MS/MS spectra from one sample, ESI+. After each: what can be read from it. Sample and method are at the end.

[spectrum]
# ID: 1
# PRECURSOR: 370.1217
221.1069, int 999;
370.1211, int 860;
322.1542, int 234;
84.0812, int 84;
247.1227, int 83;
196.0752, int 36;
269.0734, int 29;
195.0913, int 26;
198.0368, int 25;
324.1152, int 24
Ion C19H20N3O3S+, likely [M+H]+ of C19H19N3O3S; structure open. tR 5.3 min.

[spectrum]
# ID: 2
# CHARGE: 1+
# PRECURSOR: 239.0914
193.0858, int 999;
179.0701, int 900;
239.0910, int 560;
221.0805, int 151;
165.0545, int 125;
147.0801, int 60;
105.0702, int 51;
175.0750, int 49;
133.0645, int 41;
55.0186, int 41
Ion C12H15O5+, likely [M+H]+ of C12H14O5; structure open. tR 5.4 min.
Structure candidates for C12H14O5 [M+H]+, most likely first: 3-carboxy-4-methyl-5-propylene-2-furanpropanoic acid, CC=Cc1oc(CCC(=O)O)c(C(=O)O)c1C: 0.40; 3,4-dimethyl-5-carboxyethyl-2-furanacrylic acid, Cc1c(C=CC(=O)O)oc(CCC(=O)O)c1C: 0.05; none of these: 0.55
Annotated peaks: 55.0186 = C3H3O+; 105.0702 = C8H9+; 133.0645 = C9H9O+; 147.0801 = C10H11O+ (C2H4O4 lost); 165.0545 = C9H9O3+ (C3H6O2 lost); 175.0750 = C11H11O2+ (CH2O2 + H2O lost); 179.0701 = C10H11O3+ (C2H4O2 lost); 193.0858 = C11H13O3+ (CH2O2 lost); 221.0805 = C12H13O4+ (H2O lost); 239.0910 = precursor

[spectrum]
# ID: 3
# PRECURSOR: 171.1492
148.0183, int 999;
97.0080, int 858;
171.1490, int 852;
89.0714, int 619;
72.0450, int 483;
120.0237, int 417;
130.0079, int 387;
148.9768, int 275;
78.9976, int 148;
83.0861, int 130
Ion C9H19N2O+, likely [M+H]+ of C9H18N2O; structure open. Much of the strong signal is not assigned to this ion. tR 5.4 min.

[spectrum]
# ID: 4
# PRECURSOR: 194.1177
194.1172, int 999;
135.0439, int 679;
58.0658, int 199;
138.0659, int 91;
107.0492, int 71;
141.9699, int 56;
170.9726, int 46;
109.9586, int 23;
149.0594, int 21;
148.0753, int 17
Ion C11H16NO2+, likely [M+H]+ of C11H15NO2; structure open. A better scan would help confirm this. tR 5.3 min.
Annotated peaks: 58.0658 = C3H8N+; 107.0492 = C7H7O+ (C4H9NO lost); 135.0439 = C8H7O2+ (C3H9N lost); 194.1172 = precursor

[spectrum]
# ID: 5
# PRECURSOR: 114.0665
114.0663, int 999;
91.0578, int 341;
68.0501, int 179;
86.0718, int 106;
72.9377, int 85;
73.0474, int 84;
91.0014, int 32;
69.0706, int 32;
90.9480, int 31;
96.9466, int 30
Composition C4H8N3O+; not identified further. Possibly formed in the source. tR 5.4 min.

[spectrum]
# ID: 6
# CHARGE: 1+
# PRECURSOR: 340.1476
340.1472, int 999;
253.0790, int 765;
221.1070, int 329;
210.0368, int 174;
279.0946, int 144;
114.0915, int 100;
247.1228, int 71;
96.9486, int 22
Composition C19H22N3OS+; not identified further. tR 5.5 min.

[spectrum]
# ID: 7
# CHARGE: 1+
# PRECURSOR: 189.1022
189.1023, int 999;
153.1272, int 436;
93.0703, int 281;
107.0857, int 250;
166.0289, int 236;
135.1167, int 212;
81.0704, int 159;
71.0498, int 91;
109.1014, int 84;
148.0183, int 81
Best ion formula, uncertain: C11H13N2O+. This spectrum alone may not be enough to confirm it. tR 5.4 min.

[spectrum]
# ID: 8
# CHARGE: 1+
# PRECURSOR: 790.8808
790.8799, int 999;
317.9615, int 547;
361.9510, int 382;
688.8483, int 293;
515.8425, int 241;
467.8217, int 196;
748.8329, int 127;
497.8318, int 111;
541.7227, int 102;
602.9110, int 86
Not annotated. tR 5.4 min.

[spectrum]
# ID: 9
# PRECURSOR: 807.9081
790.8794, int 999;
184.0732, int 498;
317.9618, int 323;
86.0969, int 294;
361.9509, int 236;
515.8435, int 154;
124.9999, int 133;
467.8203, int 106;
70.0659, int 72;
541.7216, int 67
Small ions: 86.0969 C5H12N+. tR 5.4 min.

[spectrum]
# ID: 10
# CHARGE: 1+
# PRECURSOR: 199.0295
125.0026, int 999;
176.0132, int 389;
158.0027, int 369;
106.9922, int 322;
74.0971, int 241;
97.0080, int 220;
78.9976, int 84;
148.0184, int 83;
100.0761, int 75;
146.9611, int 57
No confident match or formula. tR 5.4 min.

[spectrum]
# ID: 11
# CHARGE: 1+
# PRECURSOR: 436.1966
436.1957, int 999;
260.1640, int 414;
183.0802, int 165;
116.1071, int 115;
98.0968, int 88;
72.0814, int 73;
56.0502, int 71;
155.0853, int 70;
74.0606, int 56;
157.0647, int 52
Composition C22H30NO8+; not identified further. tR 5.4 min.
Annotated peaks: 56.0502 = C3H6N+; 72.0814 = C4H10N+; 74.0606 = C3H8NO+; 98.0968 = C6H12N+; 116.1071 = C6H14NO+; 155.0853 = C12H11+; 157.0647 = C11H9O+; 183.0802 = C13H11O+; 436.1957 = precursor

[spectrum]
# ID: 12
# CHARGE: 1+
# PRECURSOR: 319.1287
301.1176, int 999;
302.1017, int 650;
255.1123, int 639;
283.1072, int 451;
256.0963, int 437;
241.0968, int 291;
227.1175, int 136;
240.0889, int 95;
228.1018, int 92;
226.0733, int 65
Ion C16H19N2O5+, likely [M+H]+ of C16H18N2O5; structure open. tR 5.4 min.

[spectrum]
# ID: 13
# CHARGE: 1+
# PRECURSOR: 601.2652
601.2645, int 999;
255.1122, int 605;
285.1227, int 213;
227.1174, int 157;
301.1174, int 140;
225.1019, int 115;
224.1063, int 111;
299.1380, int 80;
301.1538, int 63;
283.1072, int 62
Ion C33H37N4O7+, likely [M+H]+ of C33H36N4O7; structure open. tR 5.3 min.

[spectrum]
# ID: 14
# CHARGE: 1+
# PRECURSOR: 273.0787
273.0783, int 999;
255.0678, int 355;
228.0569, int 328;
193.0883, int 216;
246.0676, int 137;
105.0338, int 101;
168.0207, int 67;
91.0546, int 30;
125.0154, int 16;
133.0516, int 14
Neutral losses: HCN to 246.0676. Small ions: 91.0546 C7H7+. tR 5.4 min.

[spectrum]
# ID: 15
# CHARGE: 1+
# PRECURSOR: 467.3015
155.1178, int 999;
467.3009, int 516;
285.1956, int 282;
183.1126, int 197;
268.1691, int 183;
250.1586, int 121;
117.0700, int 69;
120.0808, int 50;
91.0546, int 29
[M+H]+ of C27H38N4O3; best candidate, uncertain: CC(C)C(C(=O)NC(Cc1ccccc1)CC(O)C(N)Cc1ccccc1)N1CCCNC1=O. tR 5.4 min.
Structure candidates for C27H38N4O3 [M+H]+, most likely first: CC(C)C(C(=O)NC(Cc1ccccc1)CC(O)C(N)Cc1ccccc1)N1CCCNC1=O: 0.56; none of these: 0.44
Annotated peaks: 117.0700 = C9H9+; 120.0808 = C8H10N+; 155.1178 = C8H15N2O+; 183.1126 = C9H15N2O2+; 268.1691 = C16H20N4+•; 467.3009 = precursor

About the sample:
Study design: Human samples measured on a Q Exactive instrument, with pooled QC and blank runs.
Method: Q Exactive
Run type: pooled QC
Project: data grenoble-08-06-2020-blabla
Keywords: chu
Accession: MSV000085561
